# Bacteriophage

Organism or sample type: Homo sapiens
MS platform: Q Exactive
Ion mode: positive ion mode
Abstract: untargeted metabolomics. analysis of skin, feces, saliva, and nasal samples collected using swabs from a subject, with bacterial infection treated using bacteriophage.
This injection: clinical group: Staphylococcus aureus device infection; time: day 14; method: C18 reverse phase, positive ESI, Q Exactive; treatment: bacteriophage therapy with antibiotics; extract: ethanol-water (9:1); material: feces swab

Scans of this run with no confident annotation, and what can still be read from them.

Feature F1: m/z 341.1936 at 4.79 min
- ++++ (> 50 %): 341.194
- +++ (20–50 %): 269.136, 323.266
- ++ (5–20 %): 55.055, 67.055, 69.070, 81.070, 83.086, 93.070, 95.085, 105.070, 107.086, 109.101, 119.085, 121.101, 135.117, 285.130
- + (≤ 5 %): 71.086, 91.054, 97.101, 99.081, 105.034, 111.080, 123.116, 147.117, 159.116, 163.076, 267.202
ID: Ion C16H30NaO6+, likely [M+Na]+ of C16H30O6; structure open. This scan alone may not settle the call. (p = 0.70).
Peak assignments: 55.055 C4H7+ | 67.055 C5H7+ | 69.070 C5H9+ | 71.086 C5H11+ | 81.070 C6H9+ | 83.086 C6H11+ | 91.054 C7H7+ | 93.070 C7H9+ | 95.085 C7H11+ | 97.101 C7H13+ | 99.081 C6H11O+ | 105.034 C7H5O+ | 105.070 C8H9+ | 107.086 C8H11+ | 109.101 C8H13+ | 111.080 C7H11O+ | 119.085 C9H11+ | 121.101 C9H13+ | 123.116 C9H15+ | 135.117 C10H15+ | 147.117 C11H15+ | 159.116 C12H15+ | 163.076 C10H11O2+ | 269.136 C12H22NaO5+ (loss of C4H8O) | 341.194 C16H30NaO6+ (precursor)

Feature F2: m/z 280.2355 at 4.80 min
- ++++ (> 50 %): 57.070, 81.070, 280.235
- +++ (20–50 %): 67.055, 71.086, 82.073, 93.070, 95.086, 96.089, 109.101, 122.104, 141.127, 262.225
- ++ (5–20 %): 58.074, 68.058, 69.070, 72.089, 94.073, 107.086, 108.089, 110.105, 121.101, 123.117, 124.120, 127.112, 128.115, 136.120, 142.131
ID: Mass differences fit H2O to 262.225. Low-mass fragments fit 141.127 C9H17O+, 127.112 C8H15O+, 71.086 C5H11+, 69.070 C5H9+, 67.055 C5H7+, 57.070 C4H9+. No formula scored well. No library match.

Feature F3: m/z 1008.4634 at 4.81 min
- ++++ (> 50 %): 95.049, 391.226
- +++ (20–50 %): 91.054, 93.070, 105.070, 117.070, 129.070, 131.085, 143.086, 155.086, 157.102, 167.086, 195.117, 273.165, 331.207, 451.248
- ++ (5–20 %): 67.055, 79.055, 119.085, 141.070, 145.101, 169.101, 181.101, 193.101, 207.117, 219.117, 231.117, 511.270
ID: Low-mass fragments fit 169.101 C13H13+, 157.102 C12H13+, 155.086 C12H11+, 145.101 C11H13+, 143.086 C11H11+, 141.070 C11H9+, 131.085 C10H11+, 129.070 C10H9+, 119.085 C9H11+, 117.070 C9H9+, 105.070 C8H9+, 95.049 C6H7O+, 93.070 C7H9+, 91.054 C7H7+, 79.055 C6H7+, 67.055 C5H7+. No formula scored well. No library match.

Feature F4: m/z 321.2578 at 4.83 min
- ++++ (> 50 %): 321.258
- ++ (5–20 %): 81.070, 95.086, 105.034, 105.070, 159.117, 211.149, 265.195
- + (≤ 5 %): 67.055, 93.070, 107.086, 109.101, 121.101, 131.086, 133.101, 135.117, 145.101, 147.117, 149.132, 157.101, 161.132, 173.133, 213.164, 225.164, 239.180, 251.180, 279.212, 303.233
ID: Tentative composition C24H33+. This scan alone may not settle the call. (p = 0.85).
Candidates for C24H36O2 [M+H-2H2O]+, with the chance of each: CC12CCC(O)CC1=CC(O)C1C2CCC2(C)C(C3=CCCC3)CCC12: 0.26 | CC#CC(C)(O)C1CCC2C3CC=C4CC(O)CCC4(C)C3CCC21C: 0.05 | CC12CCC(C3=CCCC3)CC1=CC(O)C1C2CCC2(C)C(O)CCC12: 0.05 | C=CCC1(O)CC2C3CC=C4CC(O)CCC4(C)C3CCC2(C)C1=CC: 0.03 | other: 0.61
Peak assignments: 67.055 C5H7+ | 81.070 C6H9+ | 93.070 C7H9+ | 95.086 C7H11+ | 105.070 C8H9+ | 107.086 C8H11+ | 109.101 C8H13+ | 121.101 C9H13+ | 131.086 C10H11+ | 133.101 C10H13+ | 135.117 C10H15+ | 145.101 C11H13+ | 147.117 C11H15+ | 149.132 C11H17+ | 157.101 C12H13+ | 159.117 C12H15+ | 161.132 C12H17+ | 173.133 C13H17+ | 211.149 C16H19+ | 213.164 C16H21+ | 225.164 C17H21+ (loss of C7H12) | 239.180 C18H23+ (loss of C6H10) | 251.180 C19H23+ (loss of C5H10) | 265.195 C20H25+ (loss of C4H8) | 321.258 C24H33+ (precursor)

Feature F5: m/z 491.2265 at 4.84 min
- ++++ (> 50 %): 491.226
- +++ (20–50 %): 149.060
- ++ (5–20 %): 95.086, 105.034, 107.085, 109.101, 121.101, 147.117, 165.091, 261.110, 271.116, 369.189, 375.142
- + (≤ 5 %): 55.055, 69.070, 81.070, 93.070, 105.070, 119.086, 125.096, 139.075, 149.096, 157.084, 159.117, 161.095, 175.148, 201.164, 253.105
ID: Ion C24H36NaO9+, likely [M+Na]+ of C24H36O9; structure open. (p = 0.90).
Peak assignments: 55.055 C4H7+ | 69.070 C5H9+ | 81.070 C6H9+ | 93.070 C7H9+ | 95.086 C7H11+ | 105.034 C7H5O+ | 105.070 C8H9+ | 107.085 C8H11+ | 109.101 C8H13+ | 119.086 C9H11+ | 121.101 C9H13+ | 125.096 C8H13O+ | 139.075 C8H11O2+ | 147.117 C11H15+ | 149.060 C9H9O2+ | 149.096 C10H13O+ | 157.084 C6H14NaO3+ | 159.117 C12H15+ | 161.095 C11H13O+ | 165.091 C10H13O2+ | 175.148 C13H19+ | 201.164 C15H21+ | 253.105 C11H18NaO5+ | 261.110 C13H18NaO4+ | 271.116 C11H20NaO6+ | 369.189 C17H30NaO7+ | 375.142 C18H24NaO7+ | 491.226 C24H36NaO9+ (precursor)

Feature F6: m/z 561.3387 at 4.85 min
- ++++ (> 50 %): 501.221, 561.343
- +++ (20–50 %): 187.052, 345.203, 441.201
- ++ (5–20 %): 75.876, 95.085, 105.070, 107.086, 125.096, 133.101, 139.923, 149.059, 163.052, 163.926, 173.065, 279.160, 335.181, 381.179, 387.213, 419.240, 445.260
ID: Tentative composition C30H50NaO8+. This scan alone may not settle the call.

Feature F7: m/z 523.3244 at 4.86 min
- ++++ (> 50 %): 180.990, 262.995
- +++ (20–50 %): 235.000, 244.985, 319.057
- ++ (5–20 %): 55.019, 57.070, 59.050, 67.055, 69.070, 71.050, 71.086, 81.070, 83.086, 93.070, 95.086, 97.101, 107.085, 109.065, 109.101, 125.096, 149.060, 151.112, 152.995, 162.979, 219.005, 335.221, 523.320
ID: Low-mass fragments fit 151.112 C10H15O+, 125.096 C8H13O+, 109.101 C8H13+, 109.065 C7H9O+, 107.085 C8H11+, 97.101 C7H13+, 95.086 C7H11+, 93.070 C7H9+, 83.086 C6H11+, 81.070 C6H9+, 71.086 C5H11+, 71.050 C4H7O+, 69.070 C5H9+, 67.055 C5H7+, 57.070 C4H9+. Ranked ion formulas (unconfirmed): C27H48NaO8+ (86% of fragment height). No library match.

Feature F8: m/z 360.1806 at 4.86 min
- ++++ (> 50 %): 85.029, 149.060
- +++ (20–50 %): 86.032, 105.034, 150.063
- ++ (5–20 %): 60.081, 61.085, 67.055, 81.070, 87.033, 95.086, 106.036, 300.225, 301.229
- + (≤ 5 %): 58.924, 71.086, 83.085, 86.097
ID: Tentative composition C20H26NO5+. This scan alone may not settle the call. (p = 0.81).
Peak assignments: 60.081 C3H10N+ | 67.055 C5H7+ | 71.086 C5H11+ | 81.070 C6H9+ | 83.085 C6H11+ | 85.029 C4H5O2+ | 95.086 C7H11+ | 105.034 C7H5O+ | 149.060 C9H9O2+

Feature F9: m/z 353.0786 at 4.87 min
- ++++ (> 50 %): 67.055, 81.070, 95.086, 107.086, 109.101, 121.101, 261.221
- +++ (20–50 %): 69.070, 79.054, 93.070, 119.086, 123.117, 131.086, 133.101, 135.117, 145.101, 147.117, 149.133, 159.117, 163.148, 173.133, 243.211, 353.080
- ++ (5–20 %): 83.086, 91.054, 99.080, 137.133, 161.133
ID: Low-mass fragments fit 173.133 C13H17+, 161.133 C12H17+, 159.117 C12H15+, 149.133 C11H17+, 147.117 C11H15+, 145.101 C11H13+, 137.133 C10H17+, 135.117 C10H15+, 133.101 C10H13+, 131.086 C10H11+, 123.117 C9H15+, 121.101 C9H13+, 119.086 C9H11+, 109.101 C8H13+, 107.086 C8H11+, 99.080 C6H11O+, 95.086 C7H11+, 93.070 C7H9+, 91.054 C7H7+, 83.086 C6H11+, 81.070 C6H9+, 79.054 C6H7+, 69.070 C5H9+, 67.055 C5H7+. No formula scored well. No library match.

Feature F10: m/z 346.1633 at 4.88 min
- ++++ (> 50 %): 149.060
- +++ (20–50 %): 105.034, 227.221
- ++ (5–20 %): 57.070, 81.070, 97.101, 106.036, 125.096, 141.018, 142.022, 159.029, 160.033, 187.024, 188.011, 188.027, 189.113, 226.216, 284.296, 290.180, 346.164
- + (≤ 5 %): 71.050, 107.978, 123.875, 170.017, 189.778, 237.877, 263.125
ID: Tentative composition C19H24NO5+. (p = 0.70).
Candidates for C19H20O5 [M+NH4]+, with the chance of each: 3-(2-benzoyloxyethoxy)propyl benzoate, O=C(OCCCOCCOC(=O)c1ccccc1)c1ccccc1: 0.37 | 2-(2-benzoyloxypropoxy)ethyl benzoate, CC(COCCOC(=O)c1ccccc1)OC(=O)c1ccccc1: 0.20 | 2-(1-benzoyloxypropan-2-yloxy)ethyl benzoate, CC(COC(=O)c1ccccc1)OCCOC(=O)c1ccccc1: 0.05 | other: 0.38
Peak assignments: 57.070 C4H9+ | 71.050 C4H7O+ | 81.070 C6H9+ | 97.101 C7H13+ | 105.034 C7H5O+ | 125.096 C8H13O+ | 141.018 C6H5O4+ | 149.060 C9H9O2+ | 159.029 C6H7O5+ | 189.113 C9H17O4+ | 346.164 C19H24NO5+ (precursor)

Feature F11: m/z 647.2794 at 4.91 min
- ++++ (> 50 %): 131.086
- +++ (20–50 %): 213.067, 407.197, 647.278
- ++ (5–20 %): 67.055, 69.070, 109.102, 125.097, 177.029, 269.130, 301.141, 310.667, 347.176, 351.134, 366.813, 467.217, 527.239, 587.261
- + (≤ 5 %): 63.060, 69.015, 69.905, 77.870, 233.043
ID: Mass differences fit C6H12O6 to 467.217. Low-mass fragments fit 131.086 C10H11+, 109.102 C8H13+, 69.070 C5H9+, 67.055 C5H7+. No formula scored well. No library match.

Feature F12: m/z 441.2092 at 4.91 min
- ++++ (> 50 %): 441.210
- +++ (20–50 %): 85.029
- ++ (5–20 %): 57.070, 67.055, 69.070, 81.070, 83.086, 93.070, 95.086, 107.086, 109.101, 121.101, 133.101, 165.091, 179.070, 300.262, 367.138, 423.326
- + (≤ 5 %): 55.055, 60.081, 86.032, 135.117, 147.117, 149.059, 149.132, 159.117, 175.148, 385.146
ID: Tentative composition C20H34NaO9+. This scan alone may not settle the call. (p = 0.69).
Peak assignments: 55.055 C4H7+ | 57.070 C4H9+ | 67.055 C5H7+ | 69.070 C5H9+ | 81.070 C6H9+ | 83.086 C6H11+ | 85.029 C4H5O2+ | 93.070 C7H9+ | 95.086 C7H11+ | 107.086 C8H11+ | 109.101 C8H13+ | 121.101 C9H13+ | 133.101 C10H13+ | 135.117 C10H15+ | 147.117 C11H15+ | 149.059 C9H9O2+ | 149.132 C11H17+ | 159.117 C12H15+ | 165.091 C10H13O2+ | 175.148 C13H19+ | 179.070 C10H11O3+ | 441.210 C20H34NaO9+ (precursor)

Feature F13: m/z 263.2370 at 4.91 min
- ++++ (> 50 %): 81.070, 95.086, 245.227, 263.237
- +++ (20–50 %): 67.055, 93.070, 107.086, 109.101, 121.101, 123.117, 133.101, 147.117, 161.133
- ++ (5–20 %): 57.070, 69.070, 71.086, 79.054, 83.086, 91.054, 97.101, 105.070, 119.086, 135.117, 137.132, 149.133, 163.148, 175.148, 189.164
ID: The ion is C18H31O+. Likely class: Fatty Acyls. (p = 1.00).
Peak assignments: 57.070 C4H9+ | 67.055 C5H7+ | 69.070 C5H9+ | 71.086 C5H11+ | 79.054 C6H7+ | 81.070 C6H9+ | 83.086 C6H11+ | 91.054 C7H7+ | 93.070 C7H9+ | 95.086 C7H11+ | 97.101 C7H13+ | 105.070 C8H9+ | 107.086 C8H11+ | 109.101 C8H13+ | 119.086 C9H11+ | 121.101 C9H13+ | 123.117 C9H15+ | 133.101 C10H13+ | 135.117 C10H15+ | 137.132 C10H17+ | 147.117 C11H15+ | 149.133 C11H17+ | 161.133 C12H17+ | 163.148 C12H19+ | 175.148 C13H19+ (loss of C5H12O) | 189.164 C14H21+ (loss of C4H10O) | 245.227 C18H29+ (loss of H2O) | 263.237 C18H31O+ (precursor)

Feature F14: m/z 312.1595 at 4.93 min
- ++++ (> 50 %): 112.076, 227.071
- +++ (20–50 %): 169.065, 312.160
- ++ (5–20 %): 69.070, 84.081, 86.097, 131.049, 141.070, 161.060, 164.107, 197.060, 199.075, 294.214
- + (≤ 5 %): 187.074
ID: Likely Piperettine, O=C(C=CC=CC=Cc1ccc2c(c1)OCO2)N1CCCCC1 (C19H21NO3, [M+H]+). Likely class: Benzodioxoles. (p = 0.71).
Candidates for C19H21NO3 [M+H]+, with the chance of each: Piperettine, O=C(C=CC=CC=Cc1ccc2c(c1)OCO2)N1CCCCC1: 0.71 | other: 0.29
Peak assignments: 69.070 C5H9+ | 84.081 C5H10N+ tetrahydropyridinium (piperidine type) | 86.097 C5H12N+ | 112.076 C6H10NO+ | 131.049 C9H7O+ | 141.070 C11H9+ | 161.060 C10H9O2+ | 164.107 C10H14NO+ | 169.065 C12H9O+ | 197.060 C13H9O2+ | 199.075 C13H11O2+ | 227.071 C14H11O3+ (loss of C5H11N) | 312.160 C19H22NO3+ (precursor)

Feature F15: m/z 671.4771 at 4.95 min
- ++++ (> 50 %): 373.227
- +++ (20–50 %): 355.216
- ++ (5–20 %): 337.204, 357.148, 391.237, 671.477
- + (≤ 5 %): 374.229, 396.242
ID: Ranked ion formulas (unconfirmed): C36H68N2O7P+ (96% of fragment height). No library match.
